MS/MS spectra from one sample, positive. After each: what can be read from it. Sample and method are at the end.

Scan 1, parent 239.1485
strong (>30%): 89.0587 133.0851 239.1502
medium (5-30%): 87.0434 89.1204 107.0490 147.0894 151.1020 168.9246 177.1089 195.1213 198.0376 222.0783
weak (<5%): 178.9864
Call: Tentative formulas, best first: C10H23O6+ (53% of fragment height). If right, neutral C10H22O6, [M+H]+. Under C10H23O6+: assigned ions: 195.1213 C8H19O5+, 133.0851 C6H13O3+, 107.0490 C7H7O+, 89.0587 C4H9O2+, 87.0434 C4H7O2+. It comes off at 102 s.

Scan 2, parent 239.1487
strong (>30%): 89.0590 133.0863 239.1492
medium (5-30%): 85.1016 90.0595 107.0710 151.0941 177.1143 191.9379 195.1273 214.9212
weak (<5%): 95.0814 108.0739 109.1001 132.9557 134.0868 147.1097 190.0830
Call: Ion formula probably C10H23O6+. This spectrum alone may not be enough to confirm it. It comes off at 103 s.

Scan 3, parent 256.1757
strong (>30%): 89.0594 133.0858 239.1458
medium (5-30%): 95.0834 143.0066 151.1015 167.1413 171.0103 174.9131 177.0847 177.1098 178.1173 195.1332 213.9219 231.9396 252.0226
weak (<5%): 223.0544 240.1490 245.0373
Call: Ion formula C10H26NO6+; adduct and structure open. Another ion of the same compound would help confirm this. It comes off at 104 s.

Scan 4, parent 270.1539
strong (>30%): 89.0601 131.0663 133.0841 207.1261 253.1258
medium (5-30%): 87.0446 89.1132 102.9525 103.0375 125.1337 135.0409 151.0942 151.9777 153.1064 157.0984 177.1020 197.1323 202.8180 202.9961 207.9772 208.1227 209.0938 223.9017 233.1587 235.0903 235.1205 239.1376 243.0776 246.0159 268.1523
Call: Neutral losses: NH3 to 253.1258. Low-mass fragments fit 89.0601 C4H9O2+. Possible markers: 89.0601 (polyethylene glycol unit). It comes off at 104 s.

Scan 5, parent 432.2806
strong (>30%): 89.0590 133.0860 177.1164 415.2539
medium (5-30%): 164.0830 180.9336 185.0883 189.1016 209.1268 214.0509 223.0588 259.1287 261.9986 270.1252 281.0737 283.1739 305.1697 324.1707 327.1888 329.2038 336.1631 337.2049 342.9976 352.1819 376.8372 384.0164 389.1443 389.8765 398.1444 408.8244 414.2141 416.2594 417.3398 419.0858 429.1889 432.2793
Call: Ion formula probably C18H42NO10+. Another ion of the same compound would help confirm this. It comes off at 112 s.

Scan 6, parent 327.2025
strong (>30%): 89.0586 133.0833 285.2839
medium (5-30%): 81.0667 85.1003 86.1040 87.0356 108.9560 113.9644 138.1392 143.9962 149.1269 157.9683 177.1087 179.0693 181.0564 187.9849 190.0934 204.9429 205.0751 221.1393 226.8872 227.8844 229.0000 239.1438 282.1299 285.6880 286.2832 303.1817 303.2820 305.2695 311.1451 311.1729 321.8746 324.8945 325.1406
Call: Ion formula probably C14H31O8+. A better scan would help confirm this. Some main peaks are unassigned, so the spectrum may be mixed. It comes off at 114 s.

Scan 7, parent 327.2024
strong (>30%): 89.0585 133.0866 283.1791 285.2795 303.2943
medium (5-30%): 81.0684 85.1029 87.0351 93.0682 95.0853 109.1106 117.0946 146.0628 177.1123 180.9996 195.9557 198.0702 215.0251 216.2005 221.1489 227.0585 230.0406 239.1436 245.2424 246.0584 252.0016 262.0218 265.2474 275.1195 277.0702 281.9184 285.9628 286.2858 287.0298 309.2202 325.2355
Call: Ion formula probably C14H31O8+. Some main peaks are unassigned, so the spectrum may be mixed. It comes off at 116 s.

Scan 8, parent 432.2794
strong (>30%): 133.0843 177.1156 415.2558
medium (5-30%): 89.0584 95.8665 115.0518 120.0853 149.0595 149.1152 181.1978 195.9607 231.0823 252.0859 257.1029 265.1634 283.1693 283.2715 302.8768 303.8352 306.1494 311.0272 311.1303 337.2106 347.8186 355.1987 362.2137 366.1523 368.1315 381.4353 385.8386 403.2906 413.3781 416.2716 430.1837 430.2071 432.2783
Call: Ion formula C18H42NO10+; adduct and structure open. A better scan would help confirm this. It comes off at 117 s.

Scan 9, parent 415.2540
strong (>30%): 89.0595 [C4H9O2+] 133.0845 [C6H13O3+]
medium (5-30%): 87.0441 [C4H7O2+] 105.0333 [C7H5O+] 107.0856 [C8H11+] 131.0715 173.0871 177.1604 179.1771 197.1315 [C15H17+] 209.0529 221.1382 [C10H21O5+ loss of C8H18O5] 233.0609 239.1412 244.0250 251.0978 256.0384 262.9804 271.1313 283.1704 285.0050 287.0091 309.1828 316.9863 325.9172 326.0919 334.1733 337.1969 339.2116 341.1784 [C14H29O9+ loss of C4H10O] 354.1889 383.0659 384.8875 413.0967 413.2166 413.2580
Call: Likely Nonaethylene glycol, OCCOCCOCCOCCOCCOCCOCCOCCOCCO (C18H38O10, [M+H]+). It comes off at 117 s.
Possible structures for C18H38O10 [M+H]+ (probability): Nonaethylene glycol, OCCOCCOCCOCCOCCOCCOCCOCCOCCO (0.82) | not listed (0.18)

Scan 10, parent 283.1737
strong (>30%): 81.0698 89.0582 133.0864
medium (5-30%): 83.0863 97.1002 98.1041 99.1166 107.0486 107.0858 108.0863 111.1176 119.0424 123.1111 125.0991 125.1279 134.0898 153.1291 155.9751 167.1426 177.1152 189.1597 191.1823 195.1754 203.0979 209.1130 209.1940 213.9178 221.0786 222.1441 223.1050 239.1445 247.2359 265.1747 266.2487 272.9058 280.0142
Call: Ion formula C12H27O7+; adduct and structure open. A better scan would help confirm this. Some main peaks are unassigned, so the spectrum may be mixed. It comes off at 118 s.

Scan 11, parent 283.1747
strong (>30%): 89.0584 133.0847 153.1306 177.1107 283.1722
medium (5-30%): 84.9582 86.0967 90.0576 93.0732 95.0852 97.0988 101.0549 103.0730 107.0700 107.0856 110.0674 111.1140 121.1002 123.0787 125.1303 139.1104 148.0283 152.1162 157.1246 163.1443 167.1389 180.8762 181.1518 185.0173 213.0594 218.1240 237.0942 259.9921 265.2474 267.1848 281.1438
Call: Low-mass fragments fit 107.0856 C8H11+, 107.0700 C4H11O3+, 89.0584 C4H9O2+, 86.0967 C5H12N+. Possible markers: 89.0584 (polyethylene glycol unit). It comes off at 119 s.

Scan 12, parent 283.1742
strong (>30%): 89.0592 [C4H9O2+ loss of C8H18O5] 133.0861 [C6H13O3+ loss of C6H14O4]
medium (5-30%): 81.0692 [C6H9+] 83.0488 [C5H7O+] 84.9608 85.1012 [C6H13+ loss of C6H14O7] 86.0965 93.0730 97.0622 97.0795 97.0949 105.0342 111.1130 119.0571 121.1008 [C9H13+ loss of C3H14O7] 137.1325 [C10H17+ loss of C2H10O7] 139.1075 148.0045 169.0529 177.1134 177.1670 181.1609 182.1637 185.1550 195.1163 205.0494 207.1781 216.0501 232.0253 232.0889 247.2427 253.2570 263.2303 264.9153 265.2486 281.2402
Call: Ion formula probably C12H27O7+. Possibly formed in the source. It comes off at 121 s.

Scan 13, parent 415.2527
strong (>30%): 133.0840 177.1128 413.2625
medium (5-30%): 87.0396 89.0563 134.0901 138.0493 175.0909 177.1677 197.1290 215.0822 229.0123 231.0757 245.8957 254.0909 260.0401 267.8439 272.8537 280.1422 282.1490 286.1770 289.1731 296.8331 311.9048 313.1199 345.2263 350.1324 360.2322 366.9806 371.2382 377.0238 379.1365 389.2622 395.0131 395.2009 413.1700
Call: Ion formula probably C18H39O10+. Some main peaks are unassigned, so the spectrum may be mixed. It comes off at 121 s.

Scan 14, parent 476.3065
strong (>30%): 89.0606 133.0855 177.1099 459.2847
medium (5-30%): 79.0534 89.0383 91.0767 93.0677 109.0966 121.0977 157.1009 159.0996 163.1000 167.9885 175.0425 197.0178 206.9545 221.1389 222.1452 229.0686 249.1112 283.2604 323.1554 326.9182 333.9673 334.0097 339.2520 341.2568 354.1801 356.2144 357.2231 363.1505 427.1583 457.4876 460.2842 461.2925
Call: Likely decaethylene glycol, OCCOCCOCCOCCOCCOCCOCCOCCOCCOCCO (C20H42O11, [M+NH4]+). It comes off at 122 s.

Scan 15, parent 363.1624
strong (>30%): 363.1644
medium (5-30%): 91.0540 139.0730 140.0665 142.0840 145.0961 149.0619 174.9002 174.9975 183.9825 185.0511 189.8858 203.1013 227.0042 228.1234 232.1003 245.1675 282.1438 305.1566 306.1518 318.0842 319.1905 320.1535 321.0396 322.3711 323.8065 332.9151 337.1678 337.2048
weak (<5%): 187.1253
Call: Low-mass fragments fit 145.0961 C6H13N2O2+, 91.0540 C7H7+. Possible markers: 91.0540 (benzyl or tropylium). It comes off at 123 s.

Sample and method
Source: Homo sapiens
MS platform: maXis
Method: maXis QTOF LC-MS
Project: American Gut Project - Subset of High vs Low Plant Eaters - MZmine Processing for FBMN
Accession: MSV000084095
